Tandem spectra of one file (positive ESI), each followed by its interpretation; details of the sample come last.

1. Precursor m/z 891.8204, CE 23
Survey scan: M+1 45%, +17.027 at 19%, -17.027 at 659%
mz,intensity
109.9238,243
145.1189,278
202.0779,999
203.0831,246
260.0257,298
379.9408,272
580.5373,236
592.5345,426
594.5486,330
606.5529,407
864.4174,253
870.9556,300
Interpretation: Best ion formula, uncertain: C56H108NO6+. What was isolated is the M+1 isotope of that ion. Retention 12.0 min.

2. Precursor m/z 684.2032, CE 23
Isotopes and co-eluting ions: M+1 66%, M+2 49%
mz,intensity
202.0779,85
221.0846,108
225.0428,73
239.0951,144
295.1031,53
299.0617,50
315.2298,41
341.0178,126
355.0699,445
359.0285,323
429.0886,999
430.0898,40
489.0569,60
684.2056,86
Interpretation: Reads as siloxane background ion. Retention 12.0 min.

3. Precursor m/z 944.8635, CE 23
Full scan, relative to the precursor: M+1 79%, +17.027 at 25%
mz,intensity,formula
102.1278,999,C6H16N+
104.0303,85,
200.1136,58,
202.0783,243,
204.1440,63,
416.3022,67,
572.3948,64,
604.8037,63,
636.1213,67,
Interpretation: Best ion formula, uncertain: C60H114NO6+. Retention 12.0 min.

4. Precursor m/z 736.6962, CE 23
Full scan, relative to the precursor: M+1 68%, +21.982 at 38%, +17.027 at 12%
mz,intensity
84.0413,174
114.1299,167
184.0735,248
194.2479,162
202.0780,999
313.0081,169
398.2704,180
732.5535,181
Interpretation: Best ion formula, uncertain: C50H90NO2+. This scan alone may not settle the call. Much of the strong signal is not assigned to this ion. Retention 12.0 min.

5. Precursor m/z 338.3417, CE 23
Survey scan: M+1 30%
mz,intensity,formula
95.0854,14,C7H11+
97.1012,31,C7H13+
111.1169,17,C8H15+
114.0916,18,C6H12NO+
135.1169,14,C10H15+
163.1478,16,C12H19+
177.1643,19,C13H21+
202.0778,56,
227.1421,12,
256.2650,15,
265.7473,13,
303.3049,62,C22H39+
321.3152,124,C22H41O+
338.3420,999,C22H44NO+ precursor
Interpretation: Tentatively the lipid FA 22:1 amide (C22H43NO, [M+H]+). Retention 12.0 min.

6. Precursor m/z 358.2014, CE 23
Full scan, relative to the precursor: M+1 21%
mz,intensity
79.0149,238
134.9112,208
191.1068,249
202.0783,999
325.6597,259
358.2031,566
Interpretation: Best ion formula, uncertain: C21H28NO4+. This scan alone may not settle the call. Retention 12.0 min.

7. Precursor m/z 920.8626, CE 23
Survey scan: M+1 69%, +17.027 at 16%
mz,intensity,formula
102.1277,999,
103.1311,124,
202.0782,46,
577.5186,44,C37H69O4+
853.7277,72,
854.7296,22,
Interpretation: Best ion formula, uncertain: C58H114NO6+. This scan alone may not settle the call. Retention 12.0 min.

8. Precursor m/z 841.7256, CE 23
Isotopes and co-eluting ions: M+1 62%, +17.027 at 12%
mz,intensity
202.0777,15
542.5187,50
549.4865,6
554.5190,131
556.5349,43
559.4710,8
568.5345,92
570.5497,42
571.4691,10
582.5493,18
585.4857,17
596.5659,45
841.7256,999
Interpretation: Ion formula C52H98NaO6+; adduct and structure open. This ion alone may not settle the call. Retention 12.0 min.

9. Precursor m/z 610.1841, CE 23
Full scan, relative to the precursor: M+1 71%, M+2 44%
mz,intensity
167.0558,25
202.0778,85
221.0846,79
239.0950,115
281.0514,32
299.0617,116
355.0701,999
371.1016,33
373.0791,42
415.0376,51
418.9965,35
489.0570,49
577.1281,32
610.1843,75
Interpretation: Reads as siloxane background ion. Retention 12.0 min.

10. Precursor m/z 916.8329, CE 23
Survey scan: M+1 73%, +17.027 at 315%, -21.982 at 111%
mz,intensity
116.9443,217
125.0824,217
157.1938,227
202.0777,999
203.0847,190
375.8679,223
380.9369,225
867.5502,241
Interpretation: Best ion formula, uncertain: C58H110NO6+. Retention 12.0 min.

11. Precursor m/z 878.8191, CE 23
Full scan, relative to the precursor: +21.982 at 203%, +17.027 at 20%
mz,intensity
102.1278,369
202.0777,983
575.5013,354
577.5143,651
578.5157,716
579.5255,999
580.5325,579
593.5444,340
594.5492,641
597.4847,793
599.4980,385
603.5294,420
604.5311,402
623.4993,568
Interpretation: Best ion formula, uncertain: C55H108NO6+. Retention 12.1 min.

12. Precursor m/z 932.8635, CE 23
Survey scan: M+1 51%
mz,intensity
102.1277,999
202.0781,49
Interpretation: Best ion formula, uncertain: C59H114NO6+. Retention 12.1 min.

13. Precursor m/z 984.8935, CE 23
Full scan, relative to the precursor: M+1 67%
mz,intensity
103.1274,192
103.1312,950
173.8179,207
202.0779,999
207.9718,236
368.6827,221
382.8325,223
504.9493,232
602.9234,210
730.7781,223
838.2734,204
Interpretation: Best ion formula, uncertain: C63H118NO6+. This scan alone may not settle the call. Much of the strong signal is not assigned to this ion. Retention 12.1 min.

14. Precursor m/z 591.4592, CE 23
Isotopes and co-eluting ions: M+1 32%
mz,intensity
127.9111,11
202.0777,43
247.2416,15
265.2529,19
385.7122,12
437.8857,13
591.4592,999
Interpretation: Ion formula C34H64NaO6+; adduct and structure open. This ion alone may not settle the call. Retention 12.1 min.

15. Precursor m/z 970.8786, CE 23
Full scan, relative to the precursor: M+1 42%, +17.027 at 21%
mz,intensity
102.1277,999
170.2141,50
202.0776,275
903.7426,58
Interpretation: Best ion formula, uncertain: C62H116NO6+. Retention 12.1 min.

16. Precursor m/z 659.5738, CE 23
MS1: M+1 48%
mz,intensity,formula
119.8574,9,
161.9104,11,
202.0774,48,
291.2298,175,C17H32NaO2+
358.3658,9,
369.3513,16,C27H45+
474.0692,10,
570.6941,10,
591.4594,12,
635.6432,12,
659.5735,999,C44H76NaO2+ precursor
Interpretation: Probably CE 17:1, C44H76O2, as [M+Na]+. This scan alone may not settle the call. Retention 12.1 min.

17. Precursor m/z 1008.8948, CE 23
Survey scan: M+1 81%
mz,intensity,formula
125.9484,206,
150.9993,191,
193.0845,194,
202.0775,999,
304.7316,196,
677.4824,216,
879.7427,357,C57H99O6+
Interpretation: Best ion formula, uncertain: C65H118NO6+. Retention 12.1 min.

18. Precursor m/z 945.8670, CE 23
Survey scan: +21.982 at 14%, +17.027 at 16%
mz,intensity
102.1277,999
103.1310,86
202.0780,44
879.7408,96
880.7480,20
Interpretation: Best ion formula, uncertain: C60H114NO6+. What was isolated is the M+1 isotope of that ion. Retention 12.1 min.

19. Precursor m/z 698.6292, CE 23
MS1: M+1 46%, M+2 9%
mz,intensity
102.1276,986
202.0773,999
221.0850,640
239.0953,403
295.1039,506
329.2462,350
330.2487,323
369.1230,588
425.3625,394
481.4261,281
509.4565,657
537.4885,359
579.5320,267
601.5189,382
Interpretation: Ion formula C42H84NO6+; adduct and structure open. Retention 12.1 min.

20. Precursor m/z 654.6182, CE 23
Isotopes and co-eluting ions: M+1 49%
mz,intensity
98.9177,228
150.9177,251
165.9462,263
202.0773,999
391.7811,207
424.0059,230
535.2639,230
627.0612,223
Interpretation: Best ion formula, uncertain: C44H80NO2+. This ion alone may not settle the call. Much of the strong signal is not assigned to this ion. Retention 12.1 min.

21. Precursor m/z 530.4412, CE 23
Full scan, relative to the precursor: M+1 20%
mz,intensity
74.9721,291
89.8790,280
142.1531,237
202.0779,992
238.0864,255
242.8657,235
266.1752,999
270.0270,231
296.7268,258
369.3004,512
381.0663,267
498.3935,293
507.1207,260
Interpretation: Best ion formula, uncertain: C30H60NO6+. This scan alone may not settle the call. Retention 12.1 min.

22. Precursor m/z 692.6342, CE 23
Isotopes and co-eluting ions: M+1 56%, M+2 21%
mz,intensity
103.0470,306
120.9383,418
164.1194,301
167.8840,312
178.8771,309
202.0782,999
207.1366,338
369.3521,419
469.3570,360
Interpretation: Best ion formula, uncertain: C47H82NO2+. Retention 12.1 min.

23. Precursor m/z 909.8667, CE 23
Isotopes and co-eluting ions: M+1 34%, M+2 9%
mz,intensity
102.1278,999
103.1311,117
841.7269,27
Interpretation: Ion formula C57H114NO6+; adduct and structure open. What was isolated is the M+1 isotope of that ion. Retention 12.2 min.

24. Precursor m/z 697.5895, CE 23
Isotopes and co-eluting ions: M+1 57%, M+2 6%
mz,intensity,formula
82.9099,6,
202.0785,31,
203.0813,7,
239.0952,13,
282.8676,7,
295.1035,15,
329.2453,119,C20H34NaO2+
330.2495,6,
369.1219,8,
369.3528,6,
435.1331,5,
533.8799,5,
624.6942,6,
697.5894,999,C47H78NaO2+ precursor
Interpretation: Best ion formula, uncertain: C47H78NaO2+. Retention 12.2 min.

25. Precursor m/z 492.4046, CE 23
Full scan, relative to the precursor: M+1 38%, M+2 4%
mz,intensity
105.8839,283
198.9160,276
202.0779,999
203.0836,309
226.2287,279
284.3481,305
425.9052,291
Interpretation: Best ion formula, uncertain: C30H54NO4+. This scan alone may not settle the call. Retention 12.2 min.

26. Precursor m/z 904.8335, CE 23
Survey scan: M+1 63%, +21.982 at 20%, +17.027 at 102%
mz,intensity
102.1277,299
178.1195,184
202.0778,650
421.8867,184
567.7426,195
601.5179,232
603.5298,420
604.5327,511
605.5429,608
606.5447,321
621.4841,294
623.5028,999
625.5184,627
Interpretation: Best ion formula, uncertain: C57H110NO6+. Retention 12.2 min.

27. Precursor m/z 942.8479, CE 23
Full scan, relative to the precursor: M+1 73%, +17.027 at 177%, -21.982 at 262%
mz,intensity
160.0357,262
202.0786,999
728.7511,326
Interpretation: Best ion formula, uncertain: C58H113NNaO6+. This ion alone may not settle the call. Retention 12.2 min.

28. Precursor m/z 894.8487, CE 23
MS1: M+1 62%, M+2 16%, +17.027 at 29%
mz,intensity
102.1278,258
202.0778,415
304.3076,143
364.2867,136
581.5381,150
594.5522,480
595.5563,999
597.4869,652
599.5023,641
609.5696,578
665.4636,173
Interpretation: Best ion formula, uncertain: C56H112NO6+. Retention 12.2 min.

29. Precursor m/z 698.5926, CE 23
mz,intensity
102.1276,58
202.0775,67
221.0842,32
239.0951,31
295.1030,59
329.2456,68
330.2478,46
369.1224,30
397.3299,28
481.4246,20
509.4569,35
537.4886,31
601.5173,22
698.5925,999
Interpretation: Ion formula C47H78NaO2+; adduct and structure open. What was isolated is the M+1 isotope of that ion. The spectrum may be mixed. Retention 12.2 min.

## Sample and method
Organism or sample type: Homo sapiens
MS platform: Thermo Orbitrap Exploris 240
Study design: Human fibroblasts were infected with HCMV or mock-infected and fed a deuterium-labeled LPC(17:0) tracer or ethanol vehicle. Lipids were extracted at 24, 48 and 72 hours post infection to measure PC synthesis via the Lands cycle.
Time: 24 hours post infection
Treatment: HCMV infection (TB40/E-GFP)
Material: cultured fibroblast cells
Strain: HFF-hTERT fibroblasts
Title: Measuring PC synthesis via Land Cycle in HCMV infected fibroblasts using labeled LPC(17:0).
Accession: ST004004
